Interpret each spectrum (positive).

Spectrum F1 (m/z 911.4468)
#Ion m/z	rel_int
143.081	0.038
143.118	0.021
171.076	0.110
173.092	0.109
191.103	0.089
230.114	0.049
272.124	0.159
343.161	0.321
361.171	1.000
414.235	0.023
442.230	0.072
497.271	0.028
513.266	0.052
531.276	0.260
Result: Small ions: 173.092 C7H13N2O3+, 171.076 C7H11N2O3+. Retention time: 141 s.

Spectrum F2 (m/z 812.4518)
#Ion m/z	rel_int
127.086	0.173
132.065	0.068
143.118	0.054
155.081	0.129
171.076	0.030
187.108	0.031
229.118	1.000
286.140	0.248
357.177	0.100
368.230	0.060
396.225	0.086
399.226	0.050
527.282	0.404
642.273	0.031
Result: Small ions: 155.081 C7H11N2O2+, 143.118 C7H15N2O+, 132.065 C5H10NO3+, 127.086 C6H11N2O+. Retention time: 150 s.

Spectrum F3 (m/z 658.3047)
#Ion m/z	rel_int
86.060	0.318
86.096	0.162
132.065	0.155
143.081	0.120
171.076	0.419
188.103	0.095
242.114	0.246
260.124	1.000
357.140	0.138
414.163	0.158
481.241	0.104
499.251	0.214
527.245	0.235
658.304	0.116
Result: Likely formula C27H43N7O12 ([M+H]+, ion C27H44N7O12+). Retention time: 143 s.
Annotated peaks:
- 86.060 C4H8NO+
- 86.096 C5H12N+
- 132.065 C5H10NO3+
- 143.081 C6H11N2O2+
- 171.076 C7H11N2O3+
- 188.103 C7H14N3O3+
- 242.114 C10H16N3O4+
- 260.124 C10H18N3O5+
- 414.163 C16H24N5O8+
- 527.245 C22H35N6O9+
- 658.304 precursor

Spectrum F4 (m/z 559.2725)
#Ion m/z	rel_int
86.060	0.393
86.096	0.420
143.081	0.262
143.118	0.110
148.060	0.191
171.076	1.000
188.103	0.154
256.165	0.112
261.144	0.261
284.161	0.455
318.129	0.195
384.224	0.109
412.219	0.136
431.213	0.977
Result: Ion formula probably C23H39N6O10+. Retention time: 141 s.
Structure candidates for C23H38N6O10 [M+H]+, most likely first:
- CC(C)CC(NC(=O)C(CCC(=O)O)NC(=O)C(CCC(N)=O)NC(=O)CNC(=O)C1CC(O)CN1)C(=O)O 6%
- CCC(C)C(NC(=O)CNC(=O)C1CC(O)CN1C(=O)CCC(N)C(=O)O)C(=O)NC(CCC(N)=O)C(=O)O (in silico) 5%
- other 89%
Annotated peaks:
- 86.060 C4H8NO+
- 86.096 C5H12N+
- 143.081 C6H11N2O2+
- 143.118 C7H15N2O+
- 148.060 C5H10NO4+
- 171.076 C7H11N2O3+
- 188.103 C7H14N3O3+
- 256.165 C12H22N3O3+
- 261.144 C11H21N2O5+
- 284.161 C13H22N3O4+
- 318.129 C12H20N3O7+
- 431.213 C18H31N4O8+

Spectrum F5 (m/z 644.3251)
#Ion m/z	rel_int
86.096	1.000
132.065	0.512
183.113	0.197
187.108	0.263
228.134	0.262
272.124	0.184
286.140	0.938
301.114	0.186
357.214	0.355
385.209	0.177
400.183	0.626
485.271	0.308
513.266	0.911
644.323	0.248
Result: Ion formula probably C27H46N7O11+. This ion alone may not settle the call. Retention time: 151 s.
Annotated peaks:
- 86.096 C5H12N+
- 132.065 C5H10NO3+
- 183.113 C9H15N2O2+
- 187.108 C8H15N2O3+
- 228.134 C10H18N3O3+
- 272.124 C11H18N3O5+
- 301.114 C11H17N4O6+
- 357.214 C16H29N4O5+
- 385.209 C17H29N4O6+
- 400.183 C16H26N5O7+
- 513.266 C22H37N6O8+
- 644.323 precursor

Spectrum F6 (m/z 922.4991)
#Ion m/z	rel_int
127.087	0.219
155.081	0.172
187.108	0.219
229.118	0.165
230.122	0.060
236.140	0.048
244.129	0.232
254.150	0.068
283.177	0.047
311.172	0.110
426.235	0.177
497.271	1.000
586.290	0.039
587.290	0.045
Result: Small ions: 155.081 C7H11N2O2+, 127.087 C6H11N2O+. Retention time: 144 s.

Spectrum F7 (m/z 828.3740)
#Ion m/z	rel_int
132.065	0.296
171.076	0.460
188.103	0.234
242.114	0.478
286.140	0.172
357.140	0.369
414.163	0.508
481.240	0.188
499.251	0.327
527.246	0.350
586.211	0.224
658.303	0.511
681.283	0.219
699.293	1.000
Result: Small ions: 171.076 C7H11N2O3+, 132.065 C5H10NO3+. Retention time: 146 s.

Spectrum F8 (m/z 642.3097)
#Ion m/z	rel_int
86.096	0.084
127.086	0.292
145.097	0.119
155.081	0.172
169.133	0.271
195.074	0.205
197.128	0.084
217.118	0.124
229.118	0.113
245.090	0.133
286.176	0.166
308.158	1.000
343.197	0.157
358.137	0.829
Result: Likely formula C27H43N7O11 ([M+H]+, ion C27H44N7O11+). This scan alone may not settle the call. Retention time: 147 s.
Annotated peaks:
- 86.096 C5H12N+
- 127.086 C6H11N2O+
- 145.097 C6H13N2O2+
- 155.081 C7H11N2O2+
- 169.133 C9H17N2O+
- 197.128 C10H17N2O2+
- 217.118 C9H17N2O4+
- 229.118 C10H17N2O4+
- 245.090 C10H15NO6+•
- 286.176 C13H24N3O4+

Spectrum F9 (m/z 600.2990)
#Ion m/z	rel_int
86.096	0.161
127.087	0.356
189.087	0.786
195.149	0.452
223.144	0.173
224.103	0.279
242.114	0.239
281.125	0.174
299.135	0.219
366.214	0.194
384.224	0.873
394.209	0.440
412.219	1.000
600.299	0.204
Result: Small ions: 127.087 C6H11N2O+, 86.096 C5H12N+. Retention time: 143 s.

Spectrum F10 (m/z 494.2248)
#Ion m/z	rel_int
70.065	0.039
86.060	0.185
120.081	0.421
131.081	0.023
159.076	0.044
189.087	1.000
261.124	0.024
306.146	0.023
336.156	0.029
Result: Small ions: 120.081 C8H10N+, 86.060 C4H8NO+. Retention time: 152 s.

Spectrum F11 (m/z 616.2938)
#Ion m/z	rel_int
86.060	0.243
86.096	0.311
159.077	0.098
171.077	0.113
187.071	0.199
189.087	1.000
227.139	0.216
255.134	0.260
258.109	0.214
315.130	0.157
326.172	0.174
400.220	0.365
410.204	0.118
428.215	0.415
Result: Likely formula C25H41N7O11 ([M+H]+, ion C25H42N7O11+). This scan alone may not settle the call. Retention time: 143 s.
Annotated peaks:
- 86.060 C4H8NO+
- 86.096 C5H12N+
- 159.077 C6H11N2O3+
- 171.077 C7H11N2O3+
- 187.071 C7H11N2O4+
- 189.087 C7H13N2O4+
- 227.139 C11H19N2O3+
- 255.134 C12H19N2O4+
- 258.109 C10H16N3O5+
- 315.130 C12H19N4O6+
- 400.220 C17H30N5O6+
- 428.215 C18H30N5O7+

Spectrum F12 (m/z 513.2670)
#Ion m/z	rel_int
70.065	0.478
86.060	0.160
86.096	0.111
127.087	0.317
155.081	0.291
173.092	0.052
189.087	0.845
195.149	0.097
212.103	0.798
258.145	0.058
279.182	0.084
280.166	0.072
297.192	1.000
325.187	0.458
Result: Ion formula probably C22H37N6O8+. This ion alone may not settle the call. Retention time: 147 s.
Annotated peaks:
- 70.065 C4H8N+
- 86.060 C4H8NO+
- 86.096 C5H12N+
- 127.087 C6H11N2O+
- 155.081 C7H11N2O2+
- 173.092 C7H13N2O3+
- 189.087 C7H13N2O4+
- 195.149 C11H19N2O+
- 212.103 C9H14N3O3+
- 258.145 C11H20N3O4+
- 279.182 C14H23N4O2+
- 280.166 C14H22N3O3+
- 297.192 C14H25N4O3+

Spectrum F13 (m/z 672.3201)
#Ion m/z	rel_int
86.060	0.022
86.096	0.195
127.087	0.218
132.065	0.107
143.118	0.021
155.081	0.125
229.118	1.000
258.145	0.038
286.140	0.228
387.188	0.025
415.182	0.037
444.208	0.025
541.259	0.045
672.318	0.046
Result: Small ions: 155.081 C7H11N2O2+, 132.065 C5H10NO3+, 127.087 C6H11N2O+, 86.096 C5H12N+. Candidate ion formulas, none certain: C27H50N3O16+ (100% of fragment height). Retention time: 152 s.

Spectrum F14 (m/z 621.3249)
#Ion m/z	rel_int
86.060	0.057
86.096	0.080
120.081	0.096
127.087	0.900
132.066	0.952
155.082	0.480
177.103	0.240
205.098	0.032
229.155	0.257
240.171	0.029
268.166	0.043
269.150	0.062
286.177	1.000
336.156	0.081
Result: Small ions: 155.082 C7H11N2O2+, 132.066 C5H10NO3+, 127.087 C6H11N2O+, 120.081 C8H10N+, 86.096 C5H12N+, 86.060 C4H8NO+. Candidate ion formulas, none certain: C28H49N2O13+ (98% of fragment height). Retention time: 148 s.

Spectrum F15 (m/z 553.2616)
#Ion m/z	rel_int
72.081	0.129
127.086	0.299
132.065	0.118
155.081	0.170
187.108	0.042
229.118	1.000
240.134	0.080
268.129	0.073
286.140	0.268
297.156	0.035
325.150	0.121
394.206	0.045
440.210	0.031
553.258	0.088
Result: Tentatively NCC(=O)N1CCCC1C(=O)N1CC(O)CC1C(=O)NCC(=O)N1CCCC1C(=O)N1CC(O)CC1C(=O)O or a related isomer (C24H36N6O9, [M+H]+). Retention time: 152 s.
Structure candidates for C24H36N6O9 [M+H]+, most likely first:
- NCC(=O)N1CCCC1C(=O)N1CC(O)CC1C(=O)NCC(=O)N1CCCC1C(=O)N1CC(O)CC1C(=O)O 51%
- other 49%
Annotated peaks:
- 72.081 C4H10N+
- 127.086 C6H11N2O+
- 132.065 C5H10NO3+
- 155.081 C7H11N2O2+
- 187.108 C8H15N2O3+
- 229.118 C10H17N2O4+
- 240.134 C11H18N3O3+
- 268.129 C12H18N3O4+
- 286.140 C12H20N3O5+
- 553.258 precursor

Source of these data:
Source: Burkholderia
Mass spectrometer: Orbitrap ID-X
Medium: 2S4G
Extract: methanol pellet extraction
Method: Orbitrap ID-X LC-MS/MS
Dataset: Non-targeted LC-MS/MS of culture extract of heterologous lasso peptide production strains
